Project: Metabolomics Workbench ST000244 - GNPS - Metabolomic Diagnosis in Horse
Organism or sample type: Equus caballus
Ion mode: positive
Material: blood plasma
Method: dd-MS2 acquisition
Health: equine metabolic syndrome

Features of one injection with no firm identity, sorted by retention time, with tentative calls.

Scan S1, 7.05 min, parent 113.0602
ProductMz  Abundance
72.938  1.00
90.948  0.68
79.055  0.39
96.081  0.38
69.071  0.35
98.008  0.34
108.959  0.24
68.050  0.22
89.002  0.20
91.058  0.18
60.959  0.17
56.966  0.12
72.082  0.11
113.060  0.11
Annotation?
Likely formula C6H8O2 ([M+H]+, ion C6H9O2+). Some main peaks are unassigned, so the spectrum may be mixed.

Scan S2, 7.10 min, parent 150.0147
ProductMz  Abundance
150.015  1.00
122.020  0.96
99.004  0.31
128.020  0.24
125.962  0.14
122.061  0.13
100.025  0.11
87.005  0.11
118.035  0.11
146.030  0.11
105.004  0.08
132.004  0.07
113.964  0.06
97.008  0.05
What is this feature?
Losses from the precursor: CO to 122.020. No formula scored well. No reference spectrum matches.

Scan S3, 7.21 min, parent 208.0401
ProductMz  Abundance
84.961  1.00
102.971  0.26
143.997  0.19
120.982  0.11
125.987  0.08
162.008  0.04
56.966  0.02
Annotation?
Probably not a sample metabolite as such: calcium adduct ion, CaC7H10N3O2+.

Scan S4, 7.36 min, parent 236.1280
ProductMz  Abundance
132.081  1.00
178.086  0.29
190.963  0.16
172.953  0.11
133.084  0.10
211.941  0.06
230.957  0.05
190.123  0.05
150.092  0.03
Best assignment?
Formula candidates: C13H18NO3+ 0.86. If right, neutral C13H17NO3, [M+H]+. Under C13H18NO3+: peaks explained: 190.123 C12H16NO+, 178.086 C10H12NO2+, 132.081 C9H10N+. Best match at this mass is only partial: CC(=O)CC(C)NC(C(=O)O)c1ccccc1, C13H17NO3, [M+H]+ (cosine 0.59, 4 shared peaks).

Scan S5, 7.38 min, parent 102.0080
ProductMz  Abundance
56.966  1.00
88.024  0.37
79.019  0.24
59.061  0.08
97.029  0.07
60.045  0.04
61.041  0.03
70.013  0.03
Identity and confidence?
By mass alone: 79.019 C5H3O+. No formula scored well. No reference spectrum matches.

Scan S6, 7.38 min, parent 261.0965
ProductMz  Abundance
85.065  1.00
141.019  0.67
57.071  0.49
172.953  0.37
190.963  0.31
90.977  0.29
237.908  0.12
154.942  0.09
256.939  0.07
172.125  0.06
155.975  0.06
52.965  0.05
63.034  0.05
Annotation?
Tentative composition C11H17O7+.
Chance of each structure: Isovalerylglucuronide, CC(C)CC(=O)OC1OC(C(=O)O)C(O)C(O)C1O as [M+H-H2O]+: 20% | CC(C)(C)C(=O)OCC(O)C1OC(=O)C(O)=C1O as [M+H]+: 7% | CC(C)(C)C(=O)OC1=C(O)C(C(O)CO)OC1=O as [M+H]+: 4% | CCCCC(=O)OCC(O)C1OC(=O)C(O)=C1O as [M+H]+: 3% | none of these: 66%
Fragment ions: 141.019: C6H5O4+ | 85.065: C5H9O+ | 57.071: C4H9+

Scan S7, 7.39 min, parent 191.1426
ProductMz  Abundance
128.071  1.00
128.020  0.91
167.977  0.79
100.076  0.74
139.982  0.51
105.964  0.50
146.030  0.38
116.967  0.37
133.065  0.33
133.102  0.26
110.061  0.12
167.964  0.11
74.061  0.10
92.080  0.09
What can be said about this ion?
Tentative composition C13H19O+. This spectrum alone may not be enough to confirm it. Some main peaks are unassigned, so the spectrum may be mixed.

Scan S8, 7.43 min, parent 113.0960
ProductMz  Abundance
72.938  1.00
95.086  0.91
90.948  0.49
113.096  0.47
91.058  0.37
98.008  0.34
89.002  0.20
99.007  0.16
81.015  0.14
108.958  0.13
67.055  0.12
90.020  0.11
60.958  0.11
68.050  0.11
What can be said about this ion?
Likely formula C7H12O ([M+H]+, ion C7H13O+). Some main peaks are unassigned, so the spectrum may be mixed.

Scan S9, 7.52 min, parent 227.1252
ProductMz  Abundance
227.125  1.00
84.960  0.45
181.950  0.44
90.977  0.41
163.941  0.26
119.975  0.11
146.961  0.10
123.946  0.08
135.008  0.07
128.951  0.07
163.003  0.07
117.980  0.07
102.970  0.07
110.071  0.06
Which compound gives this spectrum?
Likely inorganic or metal-containing ion.

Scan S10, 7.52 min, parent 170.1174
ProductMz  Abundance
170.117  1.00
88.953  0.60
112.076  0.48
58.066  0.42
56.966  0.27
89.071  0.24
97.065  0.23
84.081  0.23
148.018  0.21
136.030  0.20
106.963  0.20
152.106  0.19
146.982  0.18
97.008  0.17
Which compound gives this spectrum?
Likely formula C9H15NO2 ([M+H]+, ion C9H16NO2+).

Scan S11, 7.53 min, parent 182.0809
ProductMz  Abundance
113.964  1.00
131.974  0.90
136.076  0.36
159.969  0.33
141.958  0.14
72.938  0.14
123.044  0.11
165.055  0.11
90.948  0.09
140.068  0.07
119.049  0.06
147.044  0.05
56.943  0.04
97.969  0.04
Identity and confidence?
The ion is C9H12NO3+. Some main peaks are unassigned, so the spectrum may be mixed.

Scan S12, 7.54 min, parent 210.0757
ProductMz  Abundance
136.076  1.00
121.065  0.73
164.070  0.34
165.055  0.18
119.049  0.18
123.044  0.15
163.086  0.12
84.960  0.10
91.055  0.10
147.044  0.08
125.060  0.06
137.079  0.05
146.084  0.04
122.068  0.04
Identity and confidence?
Tentatively N-Formyl-tyrosine, O=CNC(Cc1ccc(O)cc1)C(=O)O (C10H11NO4, [M+H]+). Class: Carboxylic acids and derivatives.
Chance of each structure for C10H11NO4 [M+H]+: N-Formyl-tyrosine, O=CNC(Cc1ccc(O)cc1)C(=O)O: 66% | [5-(2-formamidoethyl)-2-hydroxyphenyl] formate, O=CNCCc1ccc(O)c(OC=O)c1: 4% | none of these: 30%
Fragment ions: 165.055: C9H9O3+ (CH3NO lost) | 164.070: C9H10NO2+ (CH2O2 lost) | 147.044: C9H7O2+ (CH5NO2 lost) | 136.076: C8H10NO+ (C2H2O3 lost) | 125.060: C7H9O2+ (C3H3NO2 lost) | 123.044: C7H7O2+ (C3H5NO2 lost) | 121.065: C8H9O+ (C2H3NO3 lost) | 119.049: C8H7O+ (C2H5NO3 lost) | 91.055: C7H7+

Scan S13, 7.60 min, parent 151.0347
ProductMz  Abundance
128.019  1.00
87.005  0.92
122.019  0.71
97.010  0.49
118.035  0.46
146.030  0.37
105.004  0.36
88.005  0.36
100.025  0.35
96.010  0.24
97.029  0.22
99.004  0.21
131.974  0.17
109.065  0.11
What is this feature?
Probably not a sample metabolite as such: magnesium adduct ion, MgC5H7N2O2+.

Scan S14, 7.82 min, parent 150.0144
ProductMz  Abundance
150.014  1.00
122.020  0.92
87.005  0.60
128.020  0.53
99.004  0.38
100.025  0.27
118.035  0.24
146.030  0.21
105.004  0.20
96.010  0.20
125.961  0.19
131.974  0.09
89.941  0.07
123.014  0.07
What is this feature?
Losses from the precursor: CO to 122.020. No formula scored well. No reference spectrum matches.

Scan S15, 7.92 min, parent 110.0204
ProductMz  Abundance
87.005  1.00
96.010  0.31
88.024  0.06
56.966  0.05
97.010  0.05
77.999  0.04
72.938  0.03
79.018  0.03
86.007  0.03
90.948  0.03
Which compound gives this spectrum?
Probably not a sample metabolite as such: magnesium adduct ion, MgC2H4N3O+.
